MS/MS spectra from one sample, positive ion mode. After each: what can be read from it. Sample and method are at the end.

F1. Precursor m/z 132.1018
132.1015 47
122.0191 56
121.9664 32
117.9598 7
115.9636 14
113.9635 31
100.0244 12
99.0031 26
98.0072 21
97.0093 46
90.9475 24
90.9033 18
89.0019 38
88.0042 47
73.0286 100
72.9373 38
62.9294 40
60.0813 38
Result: Composition C6H14NO2+; not identified further. Much of the strong signal is not assigned to this ion. Eluted at 6.2 min.

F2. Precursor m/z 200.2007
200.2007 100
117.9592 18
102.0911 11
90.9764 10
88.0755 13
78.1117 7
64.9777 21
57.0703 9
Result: Likely formula C12H25NO ([M+H]+, ion C12H26NO+). Eluted at 6.0 min.

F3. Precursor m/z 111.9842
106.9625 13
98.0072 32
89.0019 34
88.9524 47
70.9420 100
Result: Reads as inorganic or metal-containing ion. Confidence 0.80. Eluted at 6.2 min.

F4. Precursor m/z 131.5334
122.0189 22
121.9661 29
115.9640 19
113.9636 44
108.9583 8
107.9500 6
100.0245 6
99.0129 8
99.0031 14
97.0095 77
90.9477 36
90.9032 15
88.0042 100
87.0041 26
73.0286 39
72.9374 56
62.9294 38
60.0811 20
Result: Reads as inorganic or metal-containing ion. Confidence 0.80. Eluted at 5.9 min.

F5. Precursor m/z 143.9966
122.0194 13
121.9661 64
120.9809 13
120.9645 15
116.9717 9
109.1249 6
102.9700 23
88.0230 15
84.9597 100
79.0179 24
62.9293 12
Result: Reads as inorganic or metal-containing ion. Confidence 0.80. Eluted at 6.1 min.

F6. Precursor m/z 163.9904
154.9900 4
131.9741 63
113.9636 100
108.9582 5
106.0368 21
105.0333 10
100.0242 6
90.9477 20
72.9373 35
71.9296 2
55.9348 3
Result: Reads as inorganic or metal-containing ion. Confidence 0.80. Eluted at 5.8 min.

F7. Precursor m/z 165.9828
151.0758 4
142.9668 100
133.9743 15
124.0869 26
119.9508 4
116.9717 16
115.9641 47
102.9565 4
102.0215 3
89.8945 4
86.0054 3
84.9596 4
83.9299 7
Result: Reads as inorganic or metal-containing ion. Confidence 0.80. Eluted at 5.6 min.

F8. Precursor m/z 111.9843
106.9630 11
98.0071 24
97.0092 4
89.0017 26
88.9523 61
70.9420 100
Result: Reads as inorganic or metal-containing ion. Confidence 0.80. Eluted at 5.5 min.

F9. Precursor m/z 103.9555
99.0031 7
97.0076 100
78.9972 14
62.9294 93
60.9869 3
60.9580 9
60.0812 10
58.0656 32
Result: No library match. No confident formula. Eluted at 6.0 min.

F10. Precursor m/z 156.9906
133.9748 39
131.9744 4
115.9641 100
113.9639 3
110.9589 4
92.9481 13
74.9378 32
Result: Reads as inorganic or metal-containing ion. Confidence 0.80. Eluted at 5.7 min.

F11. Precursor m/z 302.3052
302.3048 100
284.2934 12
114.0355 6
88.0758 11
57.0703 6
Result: Likely formula C18H39NO2 ([M+H]+, ion C18H40NO2+). Eluted at 5.7 min.

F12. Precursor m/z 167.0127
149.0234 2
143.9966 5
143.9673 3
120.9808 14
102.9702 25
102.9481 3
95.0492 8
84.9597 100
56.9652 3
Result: Reads as inorganic or metal-containing ion. Confidence 0.80. Eluted at 5.8 min.

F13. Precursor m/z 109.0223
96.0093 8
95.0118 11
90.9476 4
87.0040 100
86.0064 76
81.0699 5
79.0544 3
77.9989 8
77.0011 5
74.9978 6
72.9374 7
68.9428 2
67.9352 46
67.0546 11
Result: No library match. No confident formula. Eluted at 5.8 min.

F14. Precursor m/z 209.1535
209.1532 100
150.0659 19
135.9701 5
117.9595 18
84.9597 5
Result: Composition C13H21O2+; not identified further. This scan alone may not settle the call. Eluted at 6.2 min.

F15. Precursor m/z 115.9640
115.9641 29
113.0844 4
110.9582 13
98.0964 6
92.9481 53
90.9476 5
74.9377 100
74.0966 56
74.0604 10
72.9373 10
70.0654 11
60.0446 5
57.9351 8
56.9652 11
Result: Reads as inorganic or metal-containing ion. Confidence 0.80. Eluted at 6.1 min.

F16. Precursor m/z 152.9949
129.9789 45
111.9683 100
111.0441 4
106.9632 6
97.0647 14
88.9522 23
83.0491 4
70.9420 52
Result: Reads as inorganic or metal-containing ion. Confidence 0.80. Eluted at 5.5 min.

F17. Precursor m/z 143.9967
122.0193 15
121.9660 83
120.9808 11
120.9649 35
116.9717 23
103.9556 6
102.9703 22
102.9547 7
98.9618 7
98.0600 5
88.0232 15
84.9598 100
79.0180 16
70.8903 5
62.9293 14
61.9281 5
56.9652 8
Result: Reads as inorganic or metal-containing ion. Confidence 0.80. Eluted at 5.8 min.

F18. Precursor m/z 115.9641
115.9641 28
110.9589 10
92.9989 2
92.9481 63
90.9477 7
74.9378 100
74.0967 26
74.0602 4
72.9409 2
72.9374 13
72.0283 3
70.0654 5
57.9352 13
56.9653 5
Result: Reads as inorganic or metal-containing ion. Confidence 0.80. Eluted at 5.7 min.

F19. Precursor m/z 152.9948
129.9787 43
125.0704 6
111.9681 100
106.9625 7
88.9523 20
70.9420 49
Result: Reads as inorganic or metal-containing ion. Confidence 0.80. Eluted at 6.3 min.

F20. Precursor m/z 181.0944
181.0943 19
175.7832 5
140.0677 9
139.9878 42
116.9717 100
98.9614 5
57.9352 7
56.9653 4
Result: Tentative composition C7H14N2NaO2+. Much of the strong signal is not assigned to this ion. Eluted at 6.2 min.

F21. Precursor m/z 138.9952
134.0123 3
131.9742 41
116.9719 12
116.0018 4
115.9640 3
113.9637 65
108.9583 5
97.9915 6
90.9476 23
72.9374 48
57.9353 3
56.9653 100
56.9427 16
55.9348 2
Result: Reads as inorganic or metal-containing ion. Confidence 0.80. Eluted at 5.7 min.

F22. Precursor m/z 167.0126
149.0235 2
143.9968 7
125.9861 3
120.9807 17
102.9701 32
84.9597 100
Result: Reads as inorganic or metal-containing ion. Confidence 0.80. Eluted at 6.2 min.

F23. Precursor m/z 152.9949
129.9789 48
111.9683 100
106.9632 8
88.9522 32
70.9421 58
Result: Reads as inorganic or metal-containing ion. Confidence 0.80. Eluted at 5.9 min.

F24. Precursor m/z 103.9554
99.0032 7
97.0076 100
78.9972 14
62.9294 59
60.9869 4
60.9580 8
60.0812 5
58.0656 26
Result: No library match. No confident formula. Eluted at 5.6 min.

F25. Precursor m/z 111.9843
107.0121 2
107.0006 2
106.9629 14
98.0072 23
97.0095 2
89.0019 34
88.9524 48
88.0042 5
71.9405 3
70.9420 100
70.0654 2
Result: Reads as inorganic or metal-containing ion. Confidence 0.80. Eluted at 5.9 min.

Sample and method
Mass spectrometer: Q Exactive
This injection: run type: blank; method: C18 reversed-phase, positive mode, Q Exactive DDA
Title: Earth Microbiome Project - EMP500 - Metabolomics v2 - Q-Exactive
